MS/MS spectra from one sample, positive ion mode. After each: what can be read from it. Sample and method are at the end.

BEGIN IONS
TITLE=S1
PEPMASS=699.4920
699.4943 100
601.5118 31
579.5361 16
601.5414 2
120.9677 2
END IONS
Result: Ion formula C37H73NaO8P+; adduct and structure open. This scan alone may not settle the call. Retention 450 s.

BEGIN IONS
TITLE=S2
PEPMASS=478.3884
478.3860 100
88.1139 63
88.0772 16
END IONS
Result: Ion formula C29H52NO4+; adduct and structure open. This scan alone may not settle the call. Retention 462 s.

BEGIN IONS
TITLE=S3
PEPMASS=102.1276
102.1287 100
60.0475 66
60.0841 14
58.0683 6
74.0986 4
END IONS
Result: Best ion formula, uncertain: C6H16N+. Retention 386 s.

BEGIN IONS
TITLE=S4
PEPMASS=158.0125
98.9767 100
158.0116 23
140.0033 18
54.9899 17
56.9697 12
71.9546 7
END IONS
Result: Reads as inorganic or metal-containing ion. (p = 0.80). Retention 1111 s.

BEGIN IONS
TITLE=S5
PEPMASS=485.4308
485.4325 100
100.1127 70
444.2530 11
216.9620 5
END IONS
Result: Best ion formula, uncertain: C28H57N2O4+. (p = 0.83). Retention 197 s.
Structure candidates, most likely first: 0.07 CCCCCCCCCCOC(=O)C(CC(C)C)N(C)C(=O)OC1CC(C)CCC1C(C)C as [M+NH4]+; 0.03 CCCCCCCOC(=O)CCCN(CCCCCCN)CCCC(=O)OCCCCCCC as [M+H]+; 0.90 other
Annotated peaks: 100.1127: C6H14N+; 485.4325: precursor

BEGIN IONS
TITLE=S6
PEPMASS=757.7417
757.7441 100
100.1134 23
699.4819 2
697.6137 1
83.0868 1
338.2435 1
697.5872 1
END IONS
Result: Low-mass fragments fit 100.1134 C6H14N+, 83.0868 C6H11+. Retention 563 s.

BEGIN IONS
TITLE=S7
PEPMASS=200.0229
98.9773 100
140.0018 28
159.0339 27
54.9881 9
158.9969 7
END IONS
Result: Probably not a sample metabolite as such: calcium adduct ion, CaC6H10NO4+. (p = 0.80). Retention 1109 s.

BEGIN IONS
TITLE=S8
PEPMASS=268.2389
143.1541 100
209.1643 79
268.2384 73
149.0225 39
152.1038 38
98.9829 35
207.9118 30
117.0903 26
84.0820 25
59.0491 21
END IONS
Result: Low-mass fragments fit 143.1541 C8H19N2+, 84.0820 C5H10N+, 59.0491 C3H7O+. Commonly read as 84.0820 (lysine or pipecolate immonium), though other structures fit. Retention 172 s.

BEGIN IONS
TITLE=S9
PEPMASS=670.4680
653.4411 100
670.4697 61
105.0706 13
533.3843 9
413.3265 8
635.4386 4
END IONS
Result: Tentatively CCCCCCCCCCCCCCCCCC(=O)OCC(O)C1OC(c2ccc(C)cc2)OC2COC(c3ccc(C)cc3)OC21 or a related isomer (C40H60O7, [M+NH4]+). (p = 0.59). Retention 339 s.
Structure candidates for C40H60O7 [M+NH4]+, most likely first: 0.59 CCCCCCCCCCCCCCCCCC(=O)OCC(O)C1OC(c2ccc(C)cc2)OC2COC(c3ccc(C)cc3)OC21; 0.41 other
Annotated peaks: 105.0706: C8H9+; 413.3265: C24H45O5+; 533.3843: C32H53O6+; 653.4411: C40H61O7+; 670.4697: precursor

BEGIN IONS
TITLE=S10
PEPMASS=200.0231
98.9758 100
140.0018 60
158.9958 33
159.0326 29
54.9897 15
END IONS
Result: Probably not a sample metabolite as such: calcium adduct ion, CaC6H10NO4+. (p = 0.80). Retention 1082 s.

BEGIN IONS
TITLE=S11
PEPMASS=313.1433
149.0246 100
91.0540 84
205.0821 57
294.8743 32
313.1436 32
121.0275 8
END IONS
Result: Likely Benzyl butyl phthalate, CCCCOC(=O)c1ccccc1C(=O)OCc1ccccc1 or a close isomer (C19H20O4, [M+H]+). Class: Benzene and substituted derivatives. (p = 0.80). Retention 1087 s.
Structure candidates for C19H20O4 [M+H]+, most likely first: 0.44 Benzyl butyl phthalate, CCCCOC(=O)c1ccccc1C(=O)OCc1ccccc1; 0.56 other
Annotated peaks: 91.0540: C7H7+; 121.0275: C7H5O2+; 149.0246: C8H5O3+; 313.1436: precursor

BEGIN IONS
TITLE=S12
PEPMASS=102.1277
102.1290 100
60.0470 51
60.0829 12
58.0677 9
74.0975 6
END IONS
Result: Likely formula C6H15N ([M+H]+, ion C6H16N+). Retention 448 s.

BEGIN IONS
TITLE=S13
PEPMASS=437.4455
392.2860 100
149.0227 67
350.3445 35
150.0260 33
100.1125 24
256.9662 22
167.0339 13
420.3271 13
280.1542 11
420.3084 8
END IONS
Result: Best ion formula, uncertain: C28H57N2O+. This scan alone may not settle the call. Retention 281 s.

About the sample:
This injection: method: reversed-phase LC-MS, positive mode, QTOF; material: lipid standards; run type: standard
Project: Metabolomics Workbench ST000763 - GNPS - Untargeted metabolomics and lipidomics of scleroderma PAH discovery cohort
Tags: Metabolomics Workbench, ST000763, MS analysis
